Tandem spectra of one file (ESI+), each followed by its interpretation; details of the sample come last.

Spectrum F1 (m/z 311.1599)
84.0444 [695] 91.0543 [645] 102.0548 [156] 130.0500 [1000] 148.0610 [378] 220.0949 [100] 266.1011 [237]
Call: By mass alone: 130.0500 C5H8NO3+, 102.0548 C4H8NO2+, 91.0543 C7H7+, 84.0444 C4H6NO+. No confident formula. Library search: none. Retention 9.8 min.

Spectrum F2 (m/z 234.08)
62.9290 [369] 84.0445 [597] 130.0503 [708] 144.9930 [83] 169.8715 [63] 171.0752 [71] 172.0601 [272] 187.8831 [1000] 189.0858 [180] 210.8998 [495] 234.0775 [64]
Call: Likely inorganic or metal-containing ion. A better scan would help confirm this. (p = 0.78). Retention 9.8 min.

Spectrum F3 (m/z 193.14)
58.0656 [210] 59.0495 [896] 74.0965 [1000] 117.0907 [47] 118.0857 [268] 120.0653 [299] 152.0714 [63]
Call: By mass alone: 120.0653 C4H10NO3+, 118.0857 C5H12NO2+. No confident formula. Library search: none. Retention 9.8 min.

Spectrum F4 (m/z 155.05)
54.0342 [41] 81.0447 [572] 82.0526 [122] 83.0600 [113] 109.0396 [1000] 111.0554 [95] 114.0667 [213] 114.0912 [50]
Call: By mass alone: 83.0600 C4H7N2+, 81.0447 C4H5N2+. No confident formula. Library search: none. Retention 9.8 min.

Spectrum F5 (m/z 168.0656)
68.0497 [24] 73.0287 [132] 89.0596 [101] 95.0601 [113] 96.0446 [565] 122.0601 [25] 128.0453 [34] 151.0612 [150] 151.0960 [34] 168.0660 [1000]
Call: By mass alone: 151.0612 C6H7N4O+, 96.0446 C5H6NO+, 95.0601 C5H7N2+, 89.0596 C4H9O2+, 73.0287 C3H5O2+. No confident formula. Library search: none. Retention 9.8 min.

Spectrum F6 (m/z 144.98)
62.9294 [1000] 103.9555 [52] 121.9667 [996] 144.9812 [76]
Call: Likely inorganic or metal-containing ion. (p = 0.80). Retention 9.8 min.

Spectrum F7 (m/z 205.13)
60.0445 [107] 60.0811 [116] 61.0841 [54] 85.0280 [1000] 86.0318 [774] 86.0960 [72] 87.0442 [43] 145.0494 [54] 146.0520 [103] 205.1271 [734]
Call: By mass alone: 86.0960 C5H12N+, 60.0811 C3H10N+, 60.0445 C2H6NO+. No confident formula. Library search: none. Retention 9.8 min.

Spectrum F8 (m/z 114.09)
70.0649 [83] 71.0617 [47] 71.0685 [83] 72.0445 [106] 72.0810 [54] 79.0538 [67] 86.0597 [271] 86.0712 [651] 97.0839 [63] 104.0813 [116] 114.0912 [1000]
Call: By mass alone: 86.0712 C3H8N3+, 86.0597 C4H8NO+, 72.0810 C4H10N+, 72.0445 C3H6NO+, 70.0649 C4H8N+. No confident formula. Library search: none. Retention 9.8 min.

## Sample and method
Sample origin: Homo sapiens
MS platform: Q Exactive
Preparation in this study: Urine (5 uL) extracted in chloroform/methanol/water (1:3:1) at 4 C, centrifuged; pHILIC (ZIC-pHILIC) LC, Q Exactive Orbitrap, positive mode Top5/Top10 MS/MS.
Method: pHILIC, Q Exactive, positive mode MS/MS
Clinical group: resistant hypertension patients
Extract: chloroform/methanol/water (1:3:1)
Smoking: NonSmoker
Material: urine
Dataset: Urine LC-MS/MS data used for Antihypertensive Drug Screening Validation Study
